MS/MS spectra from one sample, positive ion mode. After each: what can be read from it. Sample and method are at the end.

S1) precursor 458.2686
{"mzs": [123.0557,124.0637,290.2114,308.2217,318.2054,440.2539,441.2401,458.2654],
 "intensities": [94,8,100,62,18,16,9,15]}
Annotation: Ranked ion formulas (unconfirmed): C25H36N3O5+, score 0.35. Elutes at 41.2 min.

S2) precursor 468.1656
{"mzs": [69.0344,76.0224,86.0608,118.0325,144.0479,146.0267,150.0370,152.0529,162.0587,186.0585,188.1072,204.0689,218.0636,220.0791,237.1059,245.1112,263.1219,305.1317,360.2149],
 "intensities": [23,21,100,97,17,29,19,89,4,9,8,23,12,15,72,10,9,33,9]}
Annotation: By mass alone: 86.0608 C4H8NO+, 69.0344 C4H5O+. Elutes at 41.1 min.

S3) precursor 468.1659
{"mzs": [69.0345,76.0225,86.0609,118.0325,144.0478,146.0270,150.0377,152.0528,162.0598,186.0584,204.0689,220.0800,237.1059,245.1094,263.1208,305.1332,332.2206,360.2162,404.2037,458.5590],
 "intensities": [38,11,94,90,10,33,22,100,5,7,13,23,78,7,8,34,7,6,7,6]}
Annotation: By mass alone: 86.0609 C4H8NO+, 69.0345 C4H5O+. Elutes at 41.1 min.

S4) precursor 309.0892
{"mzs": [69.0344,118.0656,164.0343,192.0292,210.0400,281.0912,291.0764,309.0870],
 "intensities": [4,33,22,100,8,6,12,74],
 "ion": ["C4H5O+","C8H8N+","C8H6NO3+","C9H6NO4+","","C16H13N2O3+ loss of CO","C17H11N2O3+ loss of H2O","precursor"]}
Annotation: C17H13N2O4+; most likely C17H12N2O4 as [M+H]+. No structure assigned. Elutes at 41.1 min.

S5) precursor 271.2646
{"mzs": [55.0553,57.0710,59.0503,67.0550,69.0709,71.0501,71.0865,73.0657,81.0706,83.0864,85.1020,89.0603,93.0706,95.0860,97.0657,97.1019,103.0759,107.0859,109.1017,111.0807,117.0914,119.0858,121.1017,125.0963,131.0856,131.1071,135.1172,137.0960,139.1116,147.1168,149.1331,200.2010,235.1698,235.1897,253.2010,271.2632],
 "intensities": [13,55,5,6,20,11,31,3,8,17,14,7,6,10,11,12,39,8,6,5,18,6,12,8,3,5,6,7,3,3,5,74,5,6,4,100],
 "ion": ["C4H7+","C4H9+","C3H7O+","C5H7+","C5H9+","C4H7O+","C5H11+","C4H9O+","C6H9+","C6H11+","C6H13+","","C7H9+","C7H11+","C6H9O+","C7H13+","C5H11O2+","C8H11+","C8H13+","C7H11O+","C6H13O2+","","C9H13+","C8H13O+","","C7H15O2+","C10H15+","","C9H15O+","","C11H17+","","","","","precursor"]}
Annotation: C17H35O2+; most likely C17H34O2 as [M+H]+. No structure assigned. Elutes at 41.2 min.

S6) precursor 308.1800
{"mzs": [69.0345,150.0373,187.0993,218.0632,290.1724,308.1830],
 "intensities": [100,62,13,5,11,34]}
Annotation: Ranked ion formulas (unconfirmed): C16H26N3OS+, score 0.68. Top candidate: [M+H]+ of C16H25N3OS. If C16H26N3OS+: fragment formulas: 150.0373 C8H8NS+, 69.0345 C4H5O+. Elutes at 41.1 min.

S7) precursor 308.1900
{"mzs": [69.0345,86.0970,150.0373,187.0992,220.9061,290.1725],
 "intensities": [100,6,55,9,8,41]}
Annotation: By mass alone: 86.0970 C5H12N+, 69.0345 C4H5O+. Elutes at 41.1 min.

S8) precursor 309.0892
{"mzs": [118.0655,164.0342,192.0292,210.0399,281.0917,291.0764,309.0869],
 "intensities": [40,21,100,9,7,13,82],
 "ion": ["C8H8N+","C8H6NO3+","C9H6NO4+","","C16H13N2O3+ loss of CO","C17H11N2O3+ loss of H2O","precursor"]}
Annotation: C17H13N2O4+; most likely C17H12N2O4 as [M+H]+. No structure assigned. Elutes at 41.2 min.

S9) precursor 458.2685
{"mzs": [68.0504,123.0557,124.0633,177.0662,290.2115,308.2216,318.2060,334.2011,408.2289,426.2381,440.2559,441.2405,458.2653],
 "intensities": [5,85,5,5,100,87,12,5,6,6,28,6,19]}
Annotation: Ranked ion formulas (unconfirmed): C25H36N3O5+, score 0.68. Top candidate: [M+H]+ of C25H35N3O5. If C25H36N3O5+: assigned ions: 441.2405 C25H33N2O5+, 440.2559 C25H34N3O4+, 426.2381 C24H32N3O4+, 408.2289 C24H30N3O3+, 334.2011 C19H28NO4+, 318.2060 C19H28NO3+, 308.2216 C18H30NO3+, 290.2115 C18H28NO2+, 177.0662 C9H9N2O2+, 123.0557 C6H7N2O+, 68.0504 C4H6N+. Mass differences fit H2O to 440.2559. Elutes at 41.1 min.

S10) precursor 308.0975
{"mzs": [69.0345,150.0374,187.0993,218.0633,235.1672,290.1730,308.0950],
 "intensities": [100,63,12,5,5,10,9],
 "ion": ["C4H5O+","C8H8NS+","C12H13NO+•","C12H12NOS+ loss of C3H6O3","","","precursor"]}
Annotation: Tentative composition C15H18NO4S+. Elutes at 41.1 min.

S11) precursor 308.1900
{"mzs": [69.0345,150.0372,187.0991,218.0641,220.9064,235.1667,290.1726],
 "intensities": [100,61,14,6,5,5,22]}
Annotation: Ranked ion formulas (unconfirmed): C14H30NO4S+, score 0.27. By mass alone: 69.0345 C4H5O+. Elutes at 41.1 min.

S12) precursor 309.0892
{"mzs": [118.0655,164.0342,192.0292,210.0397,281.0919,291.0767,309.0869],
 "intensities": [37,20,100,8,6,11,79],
 "ion": ["C8H8N+","C8H6NO3+","C9H6NO4+","","C16H13N2O3+ loss of CO","C17H11N2O3+ loss of H2O","precursor"]}
Annotation: C17H13N2O4+; most likely C17H12N2O4 as [M+H]+. No structure assigned. Elutes at 41.2 min.

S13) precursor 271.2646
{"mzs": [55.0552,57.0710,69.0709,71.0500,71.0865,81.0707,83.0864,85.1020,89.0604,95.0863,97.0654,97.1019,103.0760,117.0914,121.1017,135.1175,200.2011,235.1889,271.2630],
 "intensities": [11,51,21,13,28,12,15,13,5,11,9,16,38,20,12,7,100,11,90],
 "ion": ["C4H7+","C4H9+","C5H9+","C4H7O+","C5H11+","C6H9+","C6H11+","C6H13+","","C7H11+","C6H9O+","C7H13+","C5H11O2+","C6H13O2+","C9H13+","C10H15+","","","precursor"]}
Annotation: C17H35O2+; most likely C17H34O2 as [M+H]+. No structure assigned. Elutes at 41.1 min.

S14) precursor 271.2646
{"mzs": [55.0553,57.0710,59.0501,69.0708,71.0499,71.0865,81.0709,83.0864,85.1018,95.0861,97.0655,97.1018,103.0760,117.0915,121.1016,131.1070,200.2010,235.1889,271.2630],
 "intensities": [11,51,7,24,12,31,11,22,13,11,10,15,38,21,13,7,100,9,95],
 "ion": ["C4H7+","C4H9+","C3H7O+","C5H9+","C4H7O+","C5H11+","C6H9+","C6H11+","C6H13+","C7H11+","C6H9O+","C7H13+","C5H11O2+","C6H13O2+","C9H13+","C7H15O2+","","","precursor"]}
Annotation: C17H35O2+; most likely C17H34O2 as [M+H]+. No structure assigned. Elutes at 41.1 min.

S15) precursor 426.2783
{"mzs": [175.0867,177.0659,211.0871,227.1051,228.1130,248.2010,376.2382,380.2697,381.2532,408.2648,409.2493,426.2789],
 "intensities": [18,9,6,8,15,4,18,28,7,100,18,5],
 "ion": ["C10H11N2O+","C9H9N2O2+","C13H11N2O+","","C13H14N3O+","C16H26NO+","C24H30N3O+ loss of CH6O2","C24H34N3O+ loss of CH2O2","C24H33N2O2+ loss of CH3NO","C25H34N3O2+ loss of H2O","C25H33N2O3+ loss of NH3","precursor"]}
Annotation: C25H36N3O3+; most likely C25H35N3O3 as [M+H]+. No structure assigned. Elutes at 41.2 min.

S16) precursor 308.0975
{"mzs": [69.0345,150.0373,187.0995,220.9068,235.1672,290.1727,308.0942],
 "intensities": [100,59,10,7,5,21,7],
 "ion": ["C4H5O+","C8H8NS+","C12H13NO+•","","","","precursor"]}
Annotation: Tentative composition C15H18NO4S+. Elutes at 41.1 min.

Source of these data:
Organism or sample type: Streptomyces coelicolor
Instrument: Diones UltiMate 3000
Study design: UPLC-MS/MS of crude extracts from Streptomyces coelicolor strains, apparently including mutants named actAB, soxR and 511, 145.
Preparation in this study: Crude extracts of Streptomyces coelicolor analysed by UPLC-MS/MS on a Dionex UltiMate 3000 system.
Title: Streptomyces data August 2019
